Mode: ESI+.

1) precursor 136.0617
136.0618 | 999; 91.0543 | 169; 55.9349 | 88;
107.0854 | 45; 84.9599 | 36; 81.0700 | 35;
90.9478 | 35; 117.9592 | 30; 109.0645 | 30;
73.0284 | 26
Ion formula probably C5H6N5+. This scan alone may not settle the call. Elutes at 73 s.

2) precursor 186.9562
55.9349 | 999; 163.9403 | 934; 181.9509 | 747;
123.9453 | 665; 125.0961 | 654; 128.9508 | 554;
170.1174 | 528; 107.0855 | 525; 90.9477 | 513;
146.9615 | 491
Reads as inorganic or metal-containing ion. Estimated probability 0.80. Elutes at 78 s.

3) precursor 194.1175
194.1176 | 999 [C11H16NO2+ (precursor)]; 135.0440 | 521 [C8H7O2+ (loss of C3H9N)]; 58.0655 | 170 [C3H8N+];
89.0597 | 27; 170.9730 | 20; 107.0493 | 17;
136.0474 | 15; 142.9781 | 12; 141.9703 | 9;
69.0340 | 5
C11H16NO2+; most likely C11H16NO2 as [M]+. No structure assigned. Estimated probability 0.88. Elutes at 79 s.
Chance of each structure for C11H16NO2 [M]+: (4-carboxyphenyl)methyl-trimethylazanium, C[N+](C)(C)Cc1ccc(C(=O)O)cc1: 57%; (3-carboxyphenyl)methyl-trimethylazanium, C[N+](C)(C)Cc1cccc(C(=O)O)c1: 6%; none of these: 37%

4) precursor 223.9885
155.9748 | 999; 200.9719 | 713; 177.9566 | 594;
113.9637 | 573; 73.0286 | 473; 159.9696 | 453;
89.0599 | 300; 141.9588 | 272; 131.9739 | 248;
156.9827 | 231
Reads as inorganic or metal-containing ion. Estimated probability 0.80. Elutes at 79 s.

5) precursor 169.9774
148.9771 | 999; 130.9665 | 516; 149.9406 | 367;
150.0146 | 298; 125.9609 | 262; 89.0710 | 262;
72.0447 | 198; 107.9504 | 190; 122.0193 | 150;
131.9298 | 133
Reads as inorganic or metal-containing ion. Estimated probability 0.80. Elutes at 80 s.

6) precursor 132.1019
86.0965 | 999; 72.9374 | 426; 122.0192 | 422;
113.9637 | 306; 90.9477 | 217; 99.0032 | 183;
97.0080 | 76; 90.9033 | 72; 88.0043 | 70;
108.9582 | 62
C6H14NO2+; most likely C6H13NO2 as [M+H]+. No structure assigned. Much of the strong signal is not assigned to this ion. Elutes at 80 s.

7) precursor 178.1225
178.1227 | 999 [C11H16NO+ (precursor)]; 119.0491 | 484 [C8H7O+ (loss of C3H9N)]; 155.9747 | 225;
58.0656 | 217 [C3H8N+]; 73.0287 | 158; 91.0541 | 125 [C7H7+ (loss of C4H9NO)];
88.0216 | 101; 172.9524 | 83; 113.9639 | 69;
146.9612 | 36
Tentatively trimethyl(phenacyl)azanium, C[N+](C)(C)CC(=O)c1ccccc1 (C11H16NO, [M]+). Estimated probability 0.55. Elutes at 81 s.
Chance of each structure for C11H16NO [M]+: trimethyl(phenacyl)azanium, C[N+](C)(C)CC(=O)c1ccccc1: 55%; none of these: 45%

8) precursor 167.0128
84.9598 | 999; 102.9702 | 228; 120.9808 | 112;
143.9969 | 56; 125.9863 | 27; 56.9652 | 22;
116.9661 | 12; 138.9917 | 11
Reads as inorganic or metal-containing ion. Estimated probability 0.80. Elutes at 82 s.

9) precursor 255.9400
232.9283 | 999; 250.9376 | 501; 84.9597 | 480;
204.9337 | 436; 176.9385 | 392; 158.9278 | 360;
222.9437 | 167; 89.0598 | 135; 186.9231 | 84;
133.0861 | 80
Reads as inorganic or metal-containing ion. Estimated probability 0.80. Elutes at 83 s.

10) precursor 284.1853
202.1073 | 999 [C9H16NO4+ (loss of C6H10)]; 89.0598 | 293; 145.0496 | 191 [C6H9O4+];
133.0859 | 171; 239.1494 | 147; 284.1848 | 87 [C15H26NO4+ (precursor)];
84.0807 | 36; 73.0287 | 35; 177.1114 | 29;
102.0910 | 27
Ion formula probably C15H26NO4+. Another ion of the same compound would help confirm this. Estimated probability 0.67. Elutes at 83 s.

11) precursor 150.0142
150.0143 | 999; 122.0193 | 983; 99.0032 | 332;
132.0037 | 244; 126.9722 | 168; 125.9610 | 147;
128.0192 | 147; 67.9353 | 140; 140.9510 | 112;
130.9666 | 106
Reads as inorganic or metal-containing ion. This scan alone may not settle the call. Estimated probability 0.78. Elutes at 84 s.

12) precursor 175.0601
125.0025 | 999; 69.0338 | 801 [C4H5O+]; 151.9377 | 736;
83.0492 | 709 [C5H7O+ (loss of C2H4O4)]; 87.0442 | 520 [C4H7O2+ (loss of C3H4O3)]; 106.9920 | 463;
115.0390 | 422 [C5H7O3+ (loss of C2H4O2)]; 147.0653 | 391 [C6H11O4+ (loss of CO)]; 85.0284 | 366 [C4H5O2+ (loss of C3H6O3)];
158.0034 | 303
Ion formula C7H11O5+; adduct and structure open. Estimated probability 0.99. Elutes at 85 s.
Chance of each structure: O=COC1COC2C(O)COC12 as [M+H]+: 29%; O=COC(CO)C1OCC(O)C1O as [M+H-H2O]+: 6%; [2-(3,4-dihydroxyoxolan-2-yl)-2-hydroxyethyl] formate, O=COCC(O)C1OCC(O)C1O as [M+H-H2O]+: 3%; none of these: 62%

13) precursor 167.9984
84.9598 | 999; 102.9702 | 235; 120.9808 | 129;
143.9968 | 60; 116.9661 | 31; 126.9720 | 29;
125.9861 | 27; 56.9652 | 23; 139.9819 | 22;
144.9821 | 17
Reads as inorganic or metal-containing ion. Estimated probability 0.80. Elutes at 85 s.

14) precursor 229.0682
197.0420 | 999 [C7H10NaO5+ (loss of CH4O)]; 229.0682 | 480 [C8H14NaO6+ (precursor)]; 84.9598 | 242;
147.0653 | 112 [C6H11O4+ (loss of C2H3NaO2)]; 163.9407 | 83; 100.9515 | 66;
183.2115 | 65; 87.9507 | 61; 93.0899 | 53
Ion formula probably C8H14NaO6+. The call may need more than this one scan. Estimated probability 0.77. Elutes at 86 s.

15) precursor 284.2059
202.1071 | 999; 89.0597 | 590 [C4H9O2+]; 239.1491 | 372 [C10H23O6+ (loss of C2H7N)];
133.0862 | 354 [C6H13O3+]; 145.0499 | 169 [C6H9O4+]; 73.0288 | 68 [C3H5O2+];
110.1430 | 39; 252.8488 | 38; 63.9193 | 32
C12H30NO6+; most likely C12H26O6 as [M+NH4]+. No structure assigned. Likely class: Organooxygen compounds. This scan alone may not settle the call. Estimated probability 0.84. Elutes at 86 s.
Chance of each structure for C12H26O6 [M+NH4]+: 3,6,9,12,15-Pentaoxaheptadecan-1-ol, CCOCCOCCOCCOCCOCCO: 44%; none of these: 56%

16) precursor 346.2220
102.0914 | 999 [C5H12NO+]; 346.2219 | 988 [C17H32NO6+ (precursor)]; 145.0495 | 154 [C6H9O4+];
80.9477 | 139; 146.1177 | 132 [C7H16NO2+]; 62.0605 | 98 [C2H8NO+];
181.2142 | 83; 309.8302 | 78; 292.1048 | 74;
105.0353 | 71
C17H32NO6+; most likely C17H31NO6 as [M+H]+. No structure assigned. This scan alone may not settle the call. Estimated probability 0.89. Elutes at 86 s.
Chance of each structure for C17H31NO6 [M+H]+: CC1(C)CC(O)CC(C)(C)N1CCOCCOC(=O)CCC(=O)O (in silico): 12%; none of these: 88%

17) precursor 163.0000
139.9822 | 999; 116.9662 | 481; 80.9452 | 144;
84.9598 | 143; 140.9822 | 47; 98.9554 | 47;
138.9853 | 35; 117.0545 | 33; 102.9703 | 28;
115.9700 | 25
Reads as inorganic or metal-containing ion. Estimated probability 0.80. Elutes at 86 s.

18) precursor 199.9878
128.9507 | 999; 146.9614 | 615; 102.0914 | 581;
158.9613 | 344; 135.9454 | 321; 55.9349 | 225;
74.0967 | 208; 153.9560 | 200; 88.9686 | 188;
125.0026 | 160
Reads as inorganic or metal-containing ion. Estimated probability 0.80. Elutes at 87 s.

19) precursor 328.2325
89.0597 | 999 [C4H9O2+]; 283.1743 | 610 [C12H27O7+ (loss of C2H7N)]; 133.0859 | 521 [C6H13O3+];
177.1125 | 100 [C8H17O4+]; 73.0288 | 61 [C3H5O2+]; 52.0704 | 34
Tentatively CCOCCOCCOCCOCCOCCOCCO (C14H30O7, [M+NH4]+). Estimated probability 0.63. Elutes at 87 s.
Chance of each structure for C14H30O7 [M+NH4]+: CCOCCOCCOCCOCCOCCOCCO: 63%; none of these: 37%

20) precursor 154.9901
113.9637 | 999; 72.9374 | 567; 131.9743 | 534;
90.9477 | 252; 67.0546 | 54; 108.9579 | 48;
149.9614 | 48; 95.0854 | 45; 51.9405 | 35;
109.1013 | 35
Reads as inorganic or metal-containing ion. Estimated probability 0.80. Elutes at 87 s.

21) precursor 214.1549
154.1227 | 999 [C9H16NO+ (loss of CH4N2O)]; 171.1492 | 448 [C9H19N2O+ (loss of HNCO)]; 109.1013 | 134 [C8H13+];
137.0961 | 85 [C9H13O+ (loss of CH7N3O)]; 56.0499 | 75 [C3H6N+]; 176.9385 | 63;
84.9598 | 63; 155.1264 | 41; 67.0545 | 37;
69.0702 | 35
Ion formula probably C10H20N3O2+. Estimated probability 0.82. Elutes at 88 s.
Chance of each structure for C10H19N3O2 [M+H]+: 2-[1-(aminomethyl)cyclohexyl]-N-carbamoylacetamide, NCC1(CC(=O)NC(N)=O)CCCCC1: 12%; 6-[(4S,5R)-5-methyl-2-oxoimidazolidin-4-yl]hexanamide, CC1NC(=O)NC1CCCCCC(N)=O: 7%; none of these: 81%

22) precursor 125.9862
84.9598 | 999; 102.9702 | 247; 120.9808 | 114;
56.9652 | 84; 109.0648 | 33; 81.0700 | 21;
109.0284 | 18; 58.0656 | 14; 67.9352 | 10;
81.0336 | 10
Reads as calcium adduct ion (CaC3H4NO2+). Estimated probability 0.65. Elutes at 88 s.

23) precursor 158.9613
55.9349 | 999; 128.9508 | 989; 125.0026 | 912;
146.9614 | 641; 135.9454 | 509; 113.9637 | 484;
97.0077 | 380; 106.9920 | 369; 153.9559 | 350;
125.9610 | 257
Reads as inorganic or metal-containing ion. Estimated probability 0.80. Elutes at 88 s.

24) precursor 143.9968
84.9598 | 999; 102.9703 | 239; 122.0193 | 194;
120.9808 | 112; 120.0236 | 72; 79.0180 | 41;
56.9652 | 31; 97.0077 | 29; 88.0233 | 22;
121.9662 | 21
Reads as inorganic or metal-containing ion. Estimated probability 0.80. Elutes at 88 s.

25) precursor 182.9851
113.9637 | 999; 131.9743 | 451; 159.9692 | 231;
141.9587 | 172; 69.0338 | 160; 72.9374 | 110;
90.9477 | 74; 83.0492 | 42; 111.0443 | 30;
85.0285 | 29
Reads as inorganic or metal-containing ion. Estimated probability 0.80. Elutes at 89 s.

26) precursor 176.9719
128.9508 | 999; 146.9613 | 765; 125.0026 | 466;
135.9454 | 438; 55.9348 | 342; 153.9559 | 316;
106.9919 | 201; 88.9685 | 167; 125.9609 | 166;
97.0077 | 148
Reads as inorganic or metal-containing ion. Estimated probability 0.80. Elutes at 89 s.

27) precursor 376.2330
102.0914 | 999 [C5H12NO+]; 376.2333 | 378 [C18H34NO7+ (precursor)]; 123.1168 | 162 [C9H15+];
81.0700 | 52 [C6H9+]; 62.0604 | 47 [C2H8NO+]; 128.1069 | 32;
84.0811 | 31; 184.1701 | 21; 103.0946 | 18;
175.0600 | 18
Ion formula probably C18H34NO7+. Estimated probability 0.58. Elutes at 91 s.

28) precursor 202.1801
62.0604 | 999 [C2H8NO+]; 202.1802 | 422 [C11H24NO2+ (precursor)]; 123.1169 | 238 [C9H15+ (loss of C2H9NO2)];
57.0704 | 131 [C4H9+]; 102.0914 | 121 [C5H12NO+]; 111.0442 | 88;
81.0700 | 81 [C6H9+]; 83.0492 | 46 [C5H7O+]; 85.0647 | 44 [C5H9O+];
146.1174 | 42 [C7H16NO2+ (loss of C4H8)]
Likely 4-Hydroxy-1-(2-hydroxyethyl)-2,2,6,6-tetramethylpiperidine, CC1(C)CC(O)CC(C)(C)N1CCO (C11H23NO2, [M+H]+). Estimated probability 0.85. Elutes at 91 s.
Chance of each structure for C11H23NO2 [M+H]+: 4-Hydroxy-1-(2-hydroxyethyl)-2,2,6,6-tetramethylpiperidine, CC1(C)CC(O)CC(C)(C)N1CCO: 85%; none of these: 15%

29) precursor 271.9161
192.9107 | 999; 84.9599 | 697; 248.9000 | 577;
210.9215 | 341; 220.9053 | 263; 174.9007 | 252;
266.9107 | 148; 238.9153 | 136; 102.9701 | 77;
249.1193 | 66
Reads as inorganic or metal-containing ion. Estimated probability 0.80. Elutes at 93 s.

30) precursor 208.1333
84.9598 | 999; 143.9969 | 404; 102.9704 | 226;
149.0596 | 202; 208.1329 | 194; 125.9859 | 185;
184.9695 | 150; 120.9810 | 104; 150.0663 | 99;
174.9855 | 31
Ion formula probably C12H18NO2+. Much of the strong signal is not assigned to this ion. Elutes at 93 s.

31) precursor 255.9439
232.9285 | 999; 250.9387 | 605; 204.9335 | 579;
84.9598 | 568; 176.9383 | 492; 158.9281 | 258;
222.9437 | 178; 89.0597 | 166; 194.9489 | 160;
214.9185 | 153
Reads as inorganic or metal-containing ion. Estimated probability 0.80. Elutes at 93 s.

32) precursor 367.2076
324.2014 | 999 [C14H30NO7+ (loss of HNCO)]; 86.0601 | 526 [C4H8NO+]; 87.0440 | 443 [C4H7O2+];
89.0596 | 370 [C4H9O2+]; 133.0862 | 81 [C6H13O3+]; 90.9768 | 59;
325.2025 | 56; 112.0759 | 51 [C6H10NO+]; 220.9101 | 49;
80.9427 | 44
Ion formula probably C15H31N2O8+. Another ion of the same compound would help confirm this. Estimated probability 0.73. Elutes at 94 s.

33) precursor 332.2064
58.0656 | 999 [C3H8N+]; 332.2065 | 701 [C16H30NO6+ (precursor)]; 123.1169 | 207 [C9H15+];
140.1435 | 141 [C9H18N+]; 81.0700 | 76 [C6H9+]; 84.0809 | 27;
175.0603 | 24; 308.8992 | 23; 198.0043 | 18;
68.0141 | 16
Ion formula probably C16H30NO6+. This scan alone may not settle the call. Estimated probability 0.80. Elutes at 94 s.

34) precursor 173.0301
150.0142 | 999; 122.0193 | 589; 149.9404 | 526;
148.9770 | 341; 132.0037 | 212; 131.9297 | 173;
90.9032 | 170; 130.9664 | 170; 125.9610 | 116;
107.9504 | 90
Reads as inorganic or metal-containing ion. This scan alone may not settle the call. Estimated probability 0.78. Elutes at 95 s.

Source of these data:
Source given for the study: environmental samples
Acquired on: Q Exactive
Preparation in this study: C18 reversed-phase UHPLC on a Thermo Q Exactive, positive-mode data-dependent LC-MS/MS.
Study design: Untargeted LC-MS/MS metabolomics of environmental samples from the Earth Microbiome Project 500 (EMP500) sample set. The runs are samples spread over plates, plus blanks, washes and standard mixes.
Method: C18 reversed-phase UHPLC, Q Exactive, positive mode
Study: EMP 500 Metabolomics
Keywords: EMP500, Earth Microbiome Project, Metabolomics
